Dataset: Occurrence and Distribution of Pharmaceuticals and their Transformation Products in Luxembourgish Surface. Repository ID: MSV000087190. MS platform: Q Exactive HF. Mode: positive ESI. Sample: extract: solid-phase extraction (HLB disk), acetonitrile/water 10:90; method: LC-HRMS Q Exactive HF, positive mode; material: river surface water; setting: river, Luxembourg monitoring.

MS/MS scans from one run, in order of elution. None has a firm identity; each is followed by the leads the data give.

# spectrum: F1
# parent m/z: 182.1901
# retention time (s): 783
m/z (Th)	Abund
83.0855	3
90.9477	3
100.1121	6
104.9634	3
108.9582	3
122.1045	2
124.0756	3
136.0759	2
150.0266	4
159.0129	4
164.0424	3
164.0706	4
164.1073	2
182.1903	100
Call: Ion formula C12H24N+; adduct and structure open.

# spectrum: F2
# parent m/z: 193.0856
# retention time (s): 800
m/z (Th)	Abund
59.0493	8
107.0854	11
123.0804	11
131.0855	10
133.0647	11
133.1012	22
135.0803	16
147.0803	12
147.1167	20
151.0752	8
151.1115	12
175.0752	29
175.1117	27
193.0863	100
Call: Ion C11H13O3+, likely [M+H]+ of C11H12O3; structure open. Estimated probability 0.80.
Peaks:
193.0863 C11H13O3+ precursor
175.0752 C11H11O2+ (loss of H2O)
151.0752 C9H11O2+ (loss of C2H2O)
147.0803 C10H11O+ (loss of CH2O2)
135.0803 C9H11O+ (loss of C2H2O2)
133.0647 C9H9O+ (loss of C2H4O2)
131.0855 C10H11+ (loss of CH2O3)
123.0804 C8H11O+ (loss of C3H2O2)
107.0854 C8H11+ (loss of C3H2O3)
59.0493 C3H7O+

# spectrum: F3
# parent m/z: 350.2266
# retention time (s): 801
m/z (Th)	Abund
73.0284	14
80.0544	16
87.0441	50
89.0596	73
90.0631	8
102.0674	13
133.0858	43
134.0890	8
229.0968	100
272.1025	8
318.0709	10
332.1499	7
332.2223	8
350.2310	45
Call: Low-mass fragments fit 89.0596 C4H9O2+, 87.0441 C4H7O2+, 73.0284 C3H5O2+. Often a marker: 89.0596 (polyethylene glycol unit); isomers are possible.

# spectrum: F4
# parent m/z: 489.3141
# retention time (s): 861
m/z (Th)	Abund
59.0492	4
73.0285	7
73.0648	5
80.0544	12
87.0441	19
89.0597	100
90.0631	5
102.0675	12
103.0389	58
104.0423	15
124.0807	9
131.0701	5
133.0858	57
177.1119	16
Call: Low-mass fragments fit 103.0389 C4H7O3+, 89.0597 C4H9O2+, 87.0441 C4H7O2+, 73.0285 C3H5O2+. Often a marker: 89.0597 (polyethylene glycol unit); isomers are possible.

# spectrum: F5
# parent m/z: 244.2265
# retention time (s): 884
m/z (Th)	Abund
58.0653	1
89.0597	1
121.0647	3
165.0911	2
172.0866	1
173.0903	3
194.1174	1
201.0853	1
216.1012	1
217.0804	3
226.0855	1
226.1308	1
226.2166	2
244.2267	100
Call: Ion C14H30NO2+, likely [M+H]+ of C14H29NO2; structure open.

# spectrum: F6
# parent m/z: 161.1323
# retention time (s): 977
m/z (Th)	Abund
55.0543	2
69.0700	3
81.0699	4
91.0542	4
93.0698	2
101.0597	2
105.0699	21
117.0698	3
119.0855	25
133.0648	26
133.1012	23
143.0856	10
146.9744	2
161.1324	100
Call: Ion formula C12H17+; adduct and structure open. Estimated probability 1.00.
Possible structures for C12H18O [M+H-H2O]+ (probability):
0.06 1-ethenyl-2-methyl-5-prop-1-en-2-ylcyclohex-2-en-1-ol, C=CC1(O)CC(C(=C)C)CC=C1C
0.04 3-(6,6-dimethyl-2-bicyclo[3.1.1]hept-2-enyl)prop-2-en-1-ol, CC1(C)C2CC=C(C=CCO)C1C2
0.90 none of these
Peaks:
161.1324 C12H17+ precursor
133.1012 C10H13+ (loss of C2H4)
119.0855 C9H11+ (loss of C3H6)
117.0698 C9H9+ (loss of C3H8)
105.0699 C8H9+ (loss of C4H8)
93.0698 C7H9+ (loss of C5H8)
91.0542 C7H7+ (loss of C5H10)
81.0699 C6H9+ (loss of C6H8)
69.0700 C5H9+ (loss of C7H8)
55.0543 C4H7+

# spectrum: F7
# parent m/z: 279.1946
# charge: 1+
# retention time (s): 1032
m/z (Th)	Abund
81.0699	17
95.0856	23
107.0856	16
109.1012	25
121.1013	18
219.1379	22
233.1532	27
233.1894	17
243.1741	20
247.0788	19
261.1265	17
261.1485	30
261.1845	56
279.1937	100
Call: Mass differences fit H2O to 261.1845, 2 H2O to 243.1741, CH2O2 to 233.1894, C2H6O to 233.1532. Low-mass fragments fit 121.1013 C9H13+, 109.1012 C8H13+, 107.0856 C8H11+, 95.0856 C7H11+, 81.0699 C6H9+.

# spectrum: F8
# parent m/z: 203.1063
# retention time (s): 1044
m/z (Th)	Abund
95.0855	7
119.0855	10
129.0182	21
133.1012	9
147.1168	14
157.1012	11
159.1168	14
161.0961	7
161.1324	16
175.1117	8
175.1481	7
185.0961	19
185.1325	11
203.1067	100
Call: Ion formula C13H15O2+; adduct and structure open. Estimated probability 0.99.
Peaks:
203.1067 C13H15O2+ precursor
185.0961 C13H13O+ (loss of H2O)
175.1117 C12H15O+ (loss of CO)
161.0961 C11H13O+ (loss of C2H2O)
159.1168 C12H15+ (loss of CO2)
157.1012 C12H13+ (loss of CH2O2)
147.1168 C11H15+ (loss of C2O2)
133.1012 C10H13+ (loss of C3H2O2)
119.0855 C9H11+ (loss of C4H4O2)
95.0855 C7H11+

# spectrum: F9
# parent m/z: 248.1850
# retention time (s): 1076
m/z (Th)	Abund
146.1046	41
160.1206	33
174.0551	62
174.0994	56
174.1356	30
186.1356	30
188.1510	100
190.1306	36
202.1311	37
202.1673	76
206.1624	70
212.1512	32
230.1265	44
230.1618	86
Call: Tentative composition C12H26NO4+. This ion alone may not settle the call. Some main peaks are unassigned, so the spectrum may be mixed.

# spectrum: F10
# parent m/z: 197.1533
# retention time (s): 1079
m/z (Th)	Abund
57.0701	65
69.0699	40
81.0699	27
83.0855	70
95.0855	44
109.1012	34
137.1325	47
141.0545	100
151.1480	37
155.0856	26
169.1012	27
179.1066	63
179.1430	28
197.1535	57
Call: Ion formula C12H21O2+; adduct and structure open. Estimated probability 1.00.
Peaks:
197.1535 C12H21O2+ precursor
179.1430 C12H19O+ (loss of H2O)
151.1480 C11H19+ (loss of CH2O2)
137.1325 C10H17+ (loss of C2H4O2)
109.1012 C8H13+ (loss of C4H8O2)
95.0855 C7H11+
83.0855 C6H11+
81.0699 C6H9+
69.0699 C5H9+
57.0701 C4H9+

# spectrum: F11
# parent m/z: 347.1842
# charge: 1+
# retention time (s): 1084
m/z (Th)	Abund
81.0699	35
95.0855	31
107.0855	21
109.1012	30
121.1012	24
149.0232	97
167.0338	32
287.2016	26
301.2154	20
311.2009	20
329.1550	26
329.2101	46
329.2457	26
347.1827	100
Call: Tentative composition C20H27O5+. Estimated probability 0.70.
Peaks:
347.1827 C20H27O5+ precursor
167.0338 C8H7O4+
149.0232 C8H5O3+
121.1012 C9H13+
109.1012 C8H13+
107.0855 C8H11+
95.0855 C7H11+
81.0699 C6H9+

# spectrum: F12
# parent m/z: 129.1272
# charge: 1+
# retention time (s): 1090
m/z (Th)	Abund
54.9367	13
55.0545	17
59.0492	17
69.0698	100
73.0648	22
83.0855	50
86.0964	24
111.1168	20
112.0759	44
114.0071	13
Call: Mass differences fit H2O to 111.1168, C2H6O to 83.0855, C4H8 to 73.0648. Low-mass fragments fit 111.1168 C8H15+, 86.0964 C5H12N+, 83.0855 C6H11+, 69.0698 C5H9+, 59.0492 C3H7O+, 55.0545 C4H7+. Often a marker: 86.0964 (leucine or isoleucine immonium); isomers are possible.

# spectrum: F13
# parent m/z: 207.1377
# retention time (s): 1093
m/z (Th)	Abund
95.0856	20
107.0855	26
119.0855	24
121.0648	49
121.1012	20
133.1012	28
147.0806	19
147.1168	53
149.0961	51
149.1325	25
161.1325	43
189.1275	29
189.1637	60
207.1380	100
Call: Ion formula C13H19O2+; adduct and structure open. Estimated probability 1.00.
Peaks:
207.1380 C13H19O2+ precursor
189.1275 C13H17O+ (loss of H2O)
161.1325 C12H17+ (loss of CH2O2)
149.1325 C11H17+ (loss of C2H2O2)
149.0961 C10H13O+ (loss of C3H6O)
147.1168 C11H15+ (loss of C2H4O2)
147.0806 C10H11O+ (loss of C3H8O)
133.1012 C10H13+ (loss of C3H6O2)
121.1012 C9H13+ (loss of C4H6O2)
121.0648 C8H9O+ (loss of C5H10O)
119.0855 C9H11+ (loss of C4H8O2)
107.0855 C8H11+
95.0856 C7H11+

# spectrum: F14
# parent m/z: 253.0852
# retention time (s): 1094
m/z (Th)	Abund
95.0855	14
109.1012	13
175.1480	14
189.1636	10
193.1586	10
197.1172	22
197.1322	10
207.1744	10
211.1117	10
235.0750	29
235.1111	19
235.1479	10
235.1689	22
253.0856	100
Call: Tentative composition C16H13O3+.

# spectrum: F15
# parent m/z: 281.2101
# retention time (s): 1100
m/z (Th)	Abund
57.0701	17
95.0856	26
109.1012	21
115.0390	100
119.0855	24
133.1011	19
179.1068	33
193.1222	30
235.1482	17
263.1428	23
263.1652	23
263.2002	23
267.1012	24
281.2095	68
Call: Tentative composition C17H29O3+. This ion alone may not settle the call. Estimated probability 0.89.
Peaks:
281.2095 C17H29O3+ precursor
263.2002 C17H27O2+ (loss of H2O)
193.1222 C12H17O2+ (loss of C5H12O)
179.1068 C11H15O2+
133.1011 C10H13+
119.0855 C9H11+
115.0390 C5H7O3+
109.1012 C8H13+
95.0856 C7H11+
57.0701 C4H9+
